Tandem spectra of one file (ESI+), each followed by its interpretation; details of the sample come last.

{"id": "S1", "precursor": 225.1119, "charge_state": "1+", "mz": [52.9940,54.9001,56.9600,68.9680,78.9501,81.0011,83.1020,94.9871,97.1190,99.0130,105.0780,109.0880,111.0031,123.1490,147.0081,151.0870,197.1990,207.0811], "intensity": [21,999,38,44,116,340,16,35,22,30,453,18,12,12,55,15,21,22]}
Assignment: The ion is C12H17O4+. This scan alone may not settle the call. Much of the strong signal is not assigned to this ion. Observed at 2122 s.

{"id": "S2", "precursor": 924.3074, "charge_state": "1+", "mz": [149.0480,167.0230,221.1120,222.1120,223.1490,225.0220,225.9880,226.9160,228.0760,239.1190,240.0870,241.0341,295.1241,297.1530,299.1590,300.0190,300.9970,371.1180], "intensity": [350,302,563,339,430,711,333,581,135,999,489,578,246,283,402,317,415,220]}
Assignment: Likely siloxane background ion. This scan alone may not settle the call. Confidence 0.93. Observed at 2121 s.

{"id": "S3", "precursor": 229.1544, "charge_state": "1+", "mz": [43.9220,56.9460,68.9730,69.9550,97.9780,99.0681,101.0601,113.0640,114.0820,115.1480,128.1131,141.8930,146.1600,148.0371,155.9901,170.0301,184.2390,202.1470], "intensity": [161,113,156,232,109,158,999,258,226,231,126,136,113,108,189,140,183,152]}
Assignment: Best ion formula, uncertain: C11H21N2O3+. This scan alone may not settle the call. Much of the strong signal is not assigned to this ion. Observed at 2121 s.

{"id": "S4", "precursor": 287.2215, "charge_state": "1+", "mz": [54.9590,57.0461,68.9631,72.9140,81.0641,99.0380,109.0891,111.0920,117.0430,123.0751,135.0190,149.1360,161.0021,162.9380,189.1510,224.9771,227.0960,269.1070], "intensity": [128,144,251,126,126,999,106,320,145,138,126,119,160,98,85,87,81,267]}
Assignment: No annotation. Observed at 2121 s.

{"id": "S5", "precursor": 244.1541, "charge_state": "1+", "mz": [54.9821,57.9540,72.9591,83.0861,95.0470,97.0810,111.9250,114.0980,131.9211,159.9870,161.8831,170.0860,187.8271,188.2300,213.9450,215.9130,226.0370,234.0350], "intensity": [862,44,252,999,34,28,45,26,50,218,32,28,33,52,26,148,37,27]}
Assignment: Best ion formula, uncertain: C12H22NO4+. Much of the strong signal is not assigned to this ion. Observed at 2121 s.

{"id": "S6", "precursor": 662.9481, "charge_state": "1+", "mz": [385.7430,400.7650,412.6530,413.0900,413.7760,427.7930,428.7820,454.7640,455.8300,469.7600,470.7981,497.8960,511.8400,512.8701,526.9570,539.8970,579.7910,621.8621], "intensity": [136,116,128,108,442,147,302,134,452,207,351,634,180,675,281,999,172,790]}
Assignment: Likely inorganic or metal-containing ion. Confidence 0.65. Observed at 2122 s.

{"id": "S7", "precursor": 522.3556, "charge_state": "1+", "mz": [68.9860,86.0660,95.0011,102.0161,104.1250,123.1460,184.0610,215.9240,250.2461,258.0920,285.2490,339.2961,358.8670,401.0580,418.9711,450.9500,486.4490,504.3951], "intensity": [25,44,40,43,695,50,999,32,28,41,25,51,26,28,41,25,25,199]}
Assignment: The ion is C26H53NO7P+. This scan alone may not settle the call. Observed at 2121 s.

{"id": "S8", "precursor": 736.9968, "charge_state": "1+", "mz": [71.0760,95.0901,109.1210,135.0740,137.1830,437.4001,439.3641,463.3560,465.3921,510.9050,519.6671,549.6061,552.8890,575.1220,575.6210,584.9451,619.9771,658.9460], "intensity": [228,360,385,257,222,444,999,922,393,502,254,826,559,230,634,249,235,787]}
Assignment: Precursor loses C6H6 to 658.9460. Observed at 2121 s.

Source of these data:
Organism: Homo sapiens
Acquired on: Orbitrap Eclipse
Study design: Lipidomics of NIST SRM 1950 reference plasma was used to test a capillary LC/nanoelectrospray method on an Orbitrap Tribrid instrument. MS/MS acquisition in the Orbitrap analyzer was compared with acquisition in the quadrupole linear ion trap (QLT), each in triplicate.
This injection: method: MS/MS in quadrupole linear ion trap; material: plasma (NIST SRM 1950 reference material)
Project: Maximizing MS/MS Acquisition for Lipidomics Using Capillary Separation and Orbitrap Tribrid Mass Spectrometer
Keywords: lipidomics, nanoLC, tribrid instrument
Accession: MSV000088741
